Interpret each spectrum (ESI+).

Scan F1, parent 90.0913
56.9650 4
70.0653 4
71.9293 22
72.0808 100 C4H10N+ (loss of H2O)
72.9371 24
90.0914 54 C4H12NO+ precursor
Identity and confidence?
Tentatively Dimethylethanolamine, CN(C)CCO or a related isomer (C4H11NO, [M+H]+). Likely class: Organonitrogen compounds. Confidence 0.52. It comes off at 64 s.
Candidates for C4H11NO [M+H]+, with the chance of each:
  Dimethylethanolamine, CN(C)CCO (48%)
  something else (52%)

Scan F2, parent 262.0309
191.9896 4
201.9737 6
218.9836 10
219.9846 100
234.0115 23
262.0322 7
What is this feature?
Likely inorganic or metal-containing ion. Confidence 0.65. It comes off at 78 s.

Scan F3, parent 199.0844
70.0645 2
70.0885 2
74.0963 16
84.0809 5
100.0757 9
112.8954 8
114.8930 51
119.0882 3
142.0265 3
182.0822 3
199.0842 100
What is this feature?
Ion formula probably C7H16KN2O2+. Another ion of the same compound would help confirm this. It comes off at 89 s.

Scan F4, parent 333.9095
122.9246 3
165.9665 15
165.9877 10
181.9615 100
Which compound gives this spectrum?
Likely inorganic or metal-containing ion. Confidence 0.65. It comes off at 90 s.

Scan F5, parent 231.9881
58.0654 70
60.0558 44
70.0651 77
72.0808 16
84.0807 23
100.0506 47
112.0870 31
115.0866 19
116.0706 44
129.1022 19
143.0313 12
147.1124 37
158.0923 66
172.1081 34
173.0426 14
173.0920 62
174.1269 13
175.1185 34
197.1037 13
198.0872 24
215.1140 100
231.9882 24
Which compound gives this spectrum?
Formula: undetermined. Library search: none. It comes off at 91 s.

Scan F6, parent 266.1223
99.0442 23 C5H7O2+
102.0549 32 C4H8NO2+
116.0705 8 C5H10NO2+
117.0547 33 C5H9O3+
132.0656 22 C5H10NO3+
133.0318 33
150.0582 6
150.0761 6 C5H12NO4+
170.0812 8 C8H12NO3+ (loss of C2H8O4)
172.0966 9 C8H14NO3+ (loss of C2H6O4)
186.0760 8 C8H12NO4+ (loss of C2H8O3)
199.0443 6
200.0920 14 C9H14NO4+ (loss of CH6O3)
204.0871 7 C8H14NO5+ (loss of C2H6O2)
206.0843 7
212.0915 11 C10H14NO4+ (loss of 3 H2O)
220.0998 43
230.0657 6
230.1024 53 C10H16NO5+ (loss of 2 H2O)
241.0910 14
248.1127 96 C10H18NO6+ (loss of H2O)
266.1245 100 C10H20NO7+ precursor
Identity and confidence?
C10H20NO7+; most likely C10H19NO7 as [M+H]+. No structure assigned. Confidence 0.84. It comes off at 93 s.

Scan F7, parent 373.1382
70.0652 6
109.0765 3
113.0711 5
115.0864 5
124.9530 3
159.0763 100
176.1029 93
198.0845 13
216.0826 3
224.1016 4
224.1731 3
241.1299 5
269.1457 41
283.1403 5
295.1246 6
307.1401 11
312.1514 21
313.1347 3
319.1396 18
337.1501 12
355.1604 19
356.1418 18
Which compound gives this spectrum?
By mass alone: 159.0763 C6H11N2O3+, 113.0711 C5H9N2O+, 70.0652 C4H8N+. Formula: undetermined. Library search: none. It comes off at 99 s.

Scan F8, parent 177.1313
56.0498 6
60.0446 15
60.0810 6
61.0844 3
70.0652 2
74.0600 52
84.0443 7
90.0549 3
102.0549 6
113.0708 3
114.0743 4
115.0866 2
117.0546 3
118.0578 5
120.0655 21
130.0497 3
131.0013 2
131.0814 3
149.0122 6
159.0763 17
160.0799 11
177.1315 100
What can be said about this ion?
C8H18NO3+; most likely C8H17NO3 as [M+H]+. No structure assigned. What was isolated is the M+1 isotope of that ion. Confidence 0.73. It comes off at 105 s.

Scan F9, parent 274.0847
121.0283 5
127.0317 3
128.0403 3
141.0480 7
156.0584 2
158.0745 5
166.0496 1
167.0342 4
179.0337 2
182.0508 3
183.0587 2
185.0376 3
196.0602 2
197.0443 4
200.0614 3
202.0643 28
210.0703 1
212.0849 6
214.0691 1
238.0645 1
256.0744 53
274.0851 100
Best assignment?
Losses from the precursor: H2O to 256.0744. Ranked ion formulas (unconfirmed): C10H16N3O4S+ (score 0.80, explains 89%). Top candidate: [M+H]+ of C10H15N3O4S. Under C10H16N3O4S+: main product ions: 256.0744 C10H14N3O3S+, 212.0849 C9H14N3OS+, 202.0643 C7H12N3O2S+, 185.0376 C7H9N2O2S+, 167.0342 C8H7O4+, 158.0745 C6H12N3S+, 141.0480 C6H9N2S+, 127.0317 C5H7N2S+, 121.0283 C7H5O2+. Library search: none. It comes off at 112 s.

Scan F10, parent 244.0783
70.0652 6 C4H8N+
81.0334 4
84.0807 100 C5H10N+
97.0282 3
101.1073 25
116.0705 11 C5H10NO2+
129.1021 21
130.0859 2
134.0600 2
136.0754 3
147.1128 18
152.0343 5 C7H6NO3+ (loss of CH9NaO3)
180.0654 19
209.1283 7
226.0689 14 C8H13NNaO5+ (loss of H2O)
226.1547 12
227.1387 16
244.0789 84 C8H15NNaO6+ precursor
Best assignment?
Ion formula probably C8H15NNaO6+. Another ion of the same compound would help confirm this. Confidence 0.51. It comes off at 113 s.

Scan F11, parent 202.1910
72.0808 100 C4H10N+ (*CCCCN)
114.0662 7
114.0913 96 C6H12NO+ (*CCCCNC(C)=O)
131.1179 28 C6H15N2O+ (*NCCCCNC(C)=O)
132.0654 5
156.0650 4
156.0765 17
172.0713 10
184.0727 2
184.0971 2
185.1648 59 C10H21N2O+ (loss of NH3)
202.1913 71 C10H24N3O+ precursor
Best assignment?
Likely N-[4-(4-aminobutylamino)butyl]acetamide, CC(=O)NCCCCNCCCCN (C10H23N3O, [M+H]+). Likely class: Carboximidic acids and derivatives. Confidence 0.71. It comes off at 114 s.
Candidates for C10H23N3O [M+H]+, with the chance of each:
  N-[4-(4-aminobutylamino)butyl]acetamide, CC(=O)NCCCCNCCCCN (71%)
  something else (29%)

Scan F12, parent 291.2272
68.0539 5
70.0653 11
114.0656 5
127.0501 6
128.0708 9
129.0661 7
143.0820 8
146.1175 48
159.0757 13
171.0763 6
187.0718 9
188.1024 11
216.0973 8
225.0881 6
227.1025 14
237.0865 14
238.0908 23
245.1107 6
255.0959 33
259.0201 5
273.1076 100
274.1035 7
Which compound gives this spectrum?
By mass alone: 146.1175 C7H16NO2+, 70.0653 C4H8N+. Formula: undetermined. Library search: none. It comes off at 115 s.

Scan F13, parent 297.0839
92.0802 3
107.9001 2
116.0469 32 C6H7NNa+
160.0368 100 C7H7NNaO2+
210.0835 2
234.0878 4
279.1074 5
What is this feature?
Ion formula probably C14H14N2NaO4+. Confidence 0.68. It comes off at 122 s.

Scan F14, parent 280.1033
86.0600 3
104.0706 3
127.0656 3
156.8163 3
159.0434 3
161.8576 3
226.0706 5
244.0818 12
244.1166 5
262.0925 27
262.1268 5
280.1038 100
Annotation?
Losses from the precursor: H2O to 262.0925, 2 H2O to 244.0818, 3 H2O to 226.0706, C6H8O6 to 104.0706. By mass alone: 104.0706 C4H10NO2+, 86.0600 C4H8NO+. Ranked ion formulas (unconfirmed): C11H22NO3S2+ (score 0.15, explains 47%). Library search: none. It comes off at 124 s.

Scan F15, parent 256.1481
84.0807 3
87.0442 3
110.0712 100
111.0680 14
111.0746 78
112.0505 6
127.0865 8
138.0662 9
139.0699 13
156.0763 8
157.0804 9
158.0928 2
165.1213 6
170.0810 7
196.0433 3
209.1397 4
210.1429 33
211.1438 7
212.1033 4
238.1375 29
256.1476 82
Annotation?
Ion formula probably C11H19N4O3+. What was isolated is the M+1 isotope of that ion. It comes off at 136 s.

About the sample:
Organism or sample type: Homo sapiens
Treatment: omnivore diet
Material: stool
Method: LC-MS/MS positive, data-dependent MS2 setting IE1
Extract: wet
Dataset: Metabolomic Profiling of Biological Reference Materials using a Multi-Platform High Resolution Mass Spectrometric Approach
Tags: Metabolomics, Biofluid
